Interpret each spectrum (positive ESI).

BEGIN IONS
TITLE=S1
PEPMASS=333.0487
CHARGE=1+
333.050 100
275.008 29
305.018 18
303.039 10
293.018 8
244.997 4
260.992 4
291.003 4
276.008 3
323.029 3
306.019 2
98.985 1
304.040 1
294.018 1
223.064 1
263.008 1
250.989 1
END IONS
Likely metal adduct ion. Confidence 0.76. Elutes at 71 s.

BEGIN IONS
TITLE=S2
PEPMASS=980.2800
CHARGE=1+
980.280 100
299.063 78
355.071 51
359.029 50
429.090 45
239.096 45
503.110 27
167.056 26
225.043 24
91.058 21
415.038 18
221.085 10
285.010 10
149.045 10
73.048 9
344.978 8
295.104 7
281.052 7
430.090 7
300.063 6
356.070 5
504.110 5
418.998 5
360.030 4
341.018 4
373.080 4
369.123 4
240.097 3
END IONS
Likely siloxane background ion. Confidence 0.95. Elutes at 70 s.

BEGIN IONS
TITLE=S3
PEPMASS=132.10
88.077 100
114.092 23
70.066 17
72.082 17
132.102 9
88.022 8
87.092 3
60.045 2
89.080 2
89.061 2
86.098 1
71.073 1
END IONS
By mass alone: 88.077 C4H10NO+. Elutes at 27 s.

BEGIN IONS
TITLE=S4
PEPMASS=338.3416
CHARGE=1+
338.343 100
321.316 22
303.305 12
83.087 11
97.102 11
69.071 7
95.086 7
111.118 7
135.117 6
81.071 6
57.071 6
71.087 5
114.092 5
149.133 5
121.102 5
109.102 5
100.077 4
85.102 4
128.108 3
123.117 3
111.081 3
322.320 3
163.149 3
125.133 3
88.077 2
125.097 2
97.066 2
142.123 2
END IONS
By mass alone: 142.123 C8H16NO+, 135.117 C10H15+, 128.108 C7H14NO+, 125.133 C9H17+, 125.097 C8H13O+, 123.117 C9H15+, 121.102 C9H13+, 114.092 C6H12NO+, 111.118 C8H15+, 111.081 C7H11O+, 109.102 C8H13+, 100.077 C5H10NO+, 97.102 C7H13+, 97.066 C6H9O+, 95.086 C7H11+, 88.077 C4H10NO+, 85.102 C6H13+. Elutes at 72 s.

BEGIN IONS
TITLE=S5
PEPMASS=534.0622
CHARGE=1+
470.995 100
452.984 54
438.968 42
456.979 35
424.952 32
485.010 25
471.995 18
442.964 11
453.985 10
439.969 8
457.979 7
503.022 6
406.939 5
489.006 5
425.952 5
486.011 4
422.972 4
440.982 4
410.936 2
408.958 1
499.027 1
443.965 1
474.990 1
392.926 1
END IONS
Likely inorganic or metal-containing ion. Confidence 0.80. Elutes at 73 s.

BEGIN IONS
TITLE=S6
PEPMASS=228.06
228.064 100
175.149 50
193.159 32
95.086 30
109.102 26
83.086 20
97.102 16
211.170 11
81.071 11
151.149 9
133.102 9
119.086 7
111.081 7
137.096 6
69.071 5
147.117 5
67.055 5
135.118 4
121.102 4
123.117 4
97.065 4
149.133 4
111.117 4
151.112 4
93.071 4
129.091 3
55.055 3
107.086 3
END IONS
Unknown. Elutes at 83 s.

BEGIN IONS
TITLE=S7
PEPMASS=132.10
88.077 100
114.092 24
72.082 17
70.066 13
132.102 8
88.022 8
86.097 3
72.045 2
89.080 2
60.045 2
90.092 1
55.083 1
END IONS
By mass alone: 88.077 C4H10NO+. Elutes at 49 s.

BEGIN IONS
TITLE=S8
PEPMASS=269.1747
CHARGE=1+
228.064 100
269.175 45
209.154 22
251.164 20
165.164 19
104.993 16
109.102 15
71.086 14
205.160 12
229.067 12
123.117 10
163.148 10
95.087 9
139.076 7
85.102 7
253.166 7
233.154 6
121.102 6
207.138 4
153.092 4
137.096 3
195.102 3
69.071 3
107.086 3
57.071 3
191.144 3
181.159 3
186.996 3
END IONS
By mass alone: 165.164 C12H21+, 163.148 C12H19+, 123.117 C9H15+, 121.102 C9H13+, 109.102 C8H13+, 85.102 C6H13+. Elutes at 83 s.

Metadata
Mass spectrometer: Q Exactive
Preparation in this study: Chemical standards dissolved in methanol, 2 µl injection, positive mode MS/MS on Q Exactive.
Run details: material: chemical standards of root exudate compounds; run type: standard; extract: methanol; method: positive mode MS/MS, Q Exactive, 2 µl injection
Data set: Library of exudate compounds
Keywords: Exudates, compounds, LCMS
Accession: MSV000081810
